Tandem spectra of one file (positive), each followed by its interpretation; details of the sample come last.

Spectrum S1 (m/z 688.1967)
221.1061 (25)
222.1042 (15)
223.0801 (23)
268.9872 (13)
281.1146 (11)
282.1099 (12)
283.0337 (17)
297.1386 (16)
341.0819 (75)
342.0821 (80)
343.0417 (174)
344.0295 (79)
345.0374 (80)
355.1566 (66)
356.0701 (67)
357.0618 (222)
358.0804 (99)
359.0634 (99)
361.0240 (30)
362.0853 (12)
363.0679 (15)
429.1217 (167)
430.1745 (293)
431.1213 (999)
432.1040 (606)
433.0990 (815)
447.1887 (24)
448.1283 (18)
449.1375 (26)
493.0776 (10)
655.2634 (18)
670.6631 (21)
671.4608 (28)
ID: Formula candidates: C34H35NNaO13+ (score 0.18, explains 96%). RT = 3679 s

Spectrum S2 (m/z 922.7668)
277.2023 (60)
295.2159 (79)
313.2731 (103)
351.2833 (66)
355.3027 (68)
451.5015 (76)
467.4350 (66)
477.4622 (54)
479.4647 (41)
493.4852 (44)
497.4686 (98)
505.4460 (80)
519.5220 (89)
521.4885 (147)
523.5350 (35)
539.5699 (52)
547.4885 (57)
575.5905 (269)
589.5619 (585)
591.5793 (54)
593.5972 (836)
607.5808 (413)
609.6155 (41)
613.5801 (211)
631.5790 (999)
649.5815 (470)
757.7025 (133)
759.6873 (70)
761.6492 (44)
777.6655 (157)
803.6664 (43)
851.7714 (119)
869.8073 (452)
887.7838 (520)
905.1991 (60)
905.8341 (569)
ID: Composition C55H104NO9+; not identified further. This scan alone may not settle the call. RT = 3682 s

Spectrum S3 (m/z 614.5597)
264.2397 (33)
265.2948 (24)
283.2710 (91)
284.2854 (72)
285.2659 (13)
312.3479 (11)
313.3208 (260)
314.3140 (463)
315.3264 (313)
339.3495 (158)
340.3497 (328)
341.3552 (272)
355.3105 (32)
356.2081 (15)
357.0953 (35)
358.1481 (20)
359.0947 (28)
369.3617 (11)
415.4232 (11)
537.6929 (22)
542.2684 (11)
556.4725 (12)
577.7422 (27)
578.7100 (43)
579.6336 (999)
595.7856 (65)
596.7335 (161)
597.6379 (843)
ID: Ion formula probably C37H74NO5+. The selected precursor is its M+2 isotope peak. RT = 3683 s

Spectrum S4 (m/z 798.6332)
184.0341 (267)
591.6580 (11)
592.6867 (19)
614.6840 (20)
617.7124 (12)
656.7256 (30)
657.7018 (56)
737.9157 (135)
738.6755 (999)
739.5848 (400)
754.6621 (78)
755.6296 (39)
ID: Ion formula probably C46H89NO7P+. This scan alone may not settle the call. Much of the strong signal is not assigned to this ion. RT = 3686 s

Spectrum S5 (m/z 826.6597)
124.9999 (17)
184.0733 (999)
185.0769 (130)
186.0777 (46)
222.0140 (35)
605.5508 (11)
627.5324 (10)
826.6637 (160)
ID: Ion C48H93NO7P+, likely [M+H]+ of C48H92NO7P; structure open. Confidence 0.88. RT = 3687 s

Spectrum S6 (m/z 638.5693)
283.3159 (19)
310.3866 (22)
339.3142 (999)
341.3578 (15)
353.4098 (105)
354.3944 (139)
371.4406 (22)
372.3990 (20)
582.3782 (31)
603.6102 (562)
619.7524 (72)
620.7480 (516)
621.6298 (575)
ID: Ion formula probably C39H76NO5+. This scan alone may not settle the call. Much of the strong signal is not assigned to this ion. RT = 3689 s

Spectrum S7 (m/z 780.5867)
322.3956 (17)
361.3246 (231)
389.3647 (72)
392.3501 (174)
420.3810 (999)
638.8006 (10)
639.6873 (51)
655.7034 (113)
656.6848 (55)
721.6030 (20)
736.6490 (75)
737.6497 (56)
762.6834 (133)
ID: Composition C45H83NO7P+; not identified further. This scan alone may not settle the call. RT = 3693 s

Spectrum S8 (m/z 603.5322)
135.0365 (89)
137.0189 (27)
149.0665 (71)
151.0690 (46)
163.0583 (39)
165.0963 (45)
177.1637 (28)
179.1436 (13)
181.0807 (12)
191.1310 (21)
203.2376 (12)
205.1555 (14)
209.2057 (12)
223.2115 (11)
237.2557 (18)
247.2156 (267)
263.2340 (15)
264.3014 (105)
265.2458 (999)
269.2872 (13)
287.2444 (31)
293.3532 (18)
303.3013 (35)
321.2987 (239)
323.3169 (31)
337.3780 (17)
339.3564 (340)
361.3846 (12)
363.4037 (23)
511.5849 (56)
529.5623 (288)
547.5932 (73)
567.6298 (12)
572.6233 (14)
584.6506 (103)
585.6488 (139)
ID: Ion formula probably C39H71O4+. Much of the strong signal is not assigned to this ion. RT = 3698 s

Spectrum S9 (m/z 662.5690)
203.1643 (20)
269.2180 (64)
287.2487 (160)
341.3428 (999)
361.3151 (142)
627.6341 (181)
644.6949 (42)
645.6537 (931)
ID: Ion formula probably C41H76NO5+. This scan alone may not settle the call. Much of the strong signal is not assigned to this ion. RT = 3704 s

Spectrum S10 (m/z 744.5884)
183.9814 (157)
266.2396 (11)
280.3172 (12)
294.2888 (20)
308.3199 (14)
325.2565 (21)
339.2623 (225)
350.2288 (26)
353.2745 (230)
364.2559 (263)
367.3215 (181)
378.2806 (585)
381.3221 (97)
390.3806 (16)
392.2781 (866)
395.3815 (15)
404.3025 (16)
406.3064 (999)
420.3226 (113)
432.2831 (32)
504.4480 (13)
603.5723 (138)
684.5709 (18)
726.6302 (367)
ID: Precursor loses C2H8NO4P to 603.5723. Ion formula probably C42H83NO7P+. Confidence 0.70. RT = 3711 s

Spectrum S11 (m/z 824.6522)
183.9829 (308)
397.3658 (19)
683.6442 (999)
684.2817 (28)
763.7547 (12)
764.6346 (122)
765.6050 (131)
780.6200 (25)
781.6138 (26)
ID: Precursor loses C2H4O2 to 764.6346. Ion formula probably C48H91NO7P+. This scan alone may not settle the call. Confidence 0.61. RT = 3715 s

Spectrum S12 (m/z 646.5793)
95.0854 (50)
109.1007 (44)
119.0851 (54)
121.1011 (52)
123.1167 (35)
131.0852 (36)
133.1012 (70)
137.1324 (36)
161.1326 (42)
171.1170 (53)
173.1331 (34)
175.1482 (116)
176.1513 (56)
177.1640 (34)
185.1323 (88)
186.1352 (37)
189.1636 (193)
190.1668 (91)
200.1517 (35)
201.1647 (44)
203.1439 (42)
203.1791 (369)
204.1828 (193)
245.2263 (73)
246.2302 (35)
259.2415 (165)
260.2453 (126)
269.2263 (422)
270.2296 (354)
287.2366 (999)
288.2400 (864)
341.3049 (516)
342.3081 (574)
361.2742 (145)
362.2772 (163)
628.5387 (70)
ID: By mass alone: 171.1170 C13H15+, 133.1012 C10H13+, 119.0851 C9H11+. RT = 3716 s

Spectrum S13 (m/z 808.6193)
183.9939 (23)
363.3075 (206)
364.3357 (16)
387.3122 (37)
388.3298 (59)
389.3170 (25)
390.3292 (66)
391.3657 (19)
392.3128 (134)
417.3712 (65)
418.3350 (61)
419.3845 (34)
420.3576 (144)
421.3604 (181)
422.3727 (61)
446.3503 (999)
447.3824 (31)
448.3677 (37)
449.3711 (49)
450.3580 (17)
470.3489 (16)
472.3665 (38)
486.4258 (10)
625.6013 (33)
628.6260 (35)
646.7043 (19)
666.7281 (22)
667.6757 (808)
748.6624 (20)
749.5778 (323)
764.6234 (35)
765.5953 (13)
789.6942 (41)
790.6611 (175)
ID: Composition C47H87NO7P+; not identified further. This scan alone may not settle the call. RT = 3720 s

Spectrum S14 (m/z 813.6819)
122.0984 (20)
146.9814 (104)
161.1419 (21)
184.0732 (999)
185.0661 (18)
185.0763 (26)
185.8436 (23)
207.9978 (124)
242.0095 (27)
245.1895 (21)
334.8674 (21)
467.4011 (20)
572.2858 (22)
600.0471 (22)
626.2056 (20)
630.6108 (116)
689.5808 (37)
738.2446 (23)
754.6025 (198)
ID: Ion C47H94N2O6P+, likely [M+H]+ of C47H93N2O6P; structure open. This scan alone may not settle the call. Confidence 0.77. RT = 3720 s

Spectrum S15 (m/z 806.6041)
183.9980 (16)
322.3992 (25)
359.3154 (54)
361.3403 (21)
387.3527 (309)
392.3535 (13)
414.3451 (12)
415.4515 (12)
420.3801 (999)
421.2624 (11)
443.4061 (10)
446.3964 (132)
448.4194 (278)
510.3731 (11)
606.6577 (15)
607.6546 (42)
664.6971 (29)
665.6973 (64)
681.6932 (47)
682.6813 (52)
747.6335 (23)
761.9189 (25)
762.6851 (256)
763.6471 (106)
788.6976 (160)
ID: Ion formula probably C47H85NO7P+. This scan alone may not settle the call. RT = 3722 s

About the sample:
Sample origin: Homo sapiens
Mass spectrometer: LTQ Orbitrap Velos
Study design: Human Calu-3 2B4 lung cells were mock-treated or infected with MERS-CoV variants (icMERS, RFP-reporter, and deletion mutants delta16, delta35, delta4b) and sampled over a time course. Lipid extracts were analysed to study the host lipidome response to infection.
Method: lipidomics, positive mode
Time: 3 hours
Material: Calu-3 2B4 cells
Treatment: mock infection
Dataset: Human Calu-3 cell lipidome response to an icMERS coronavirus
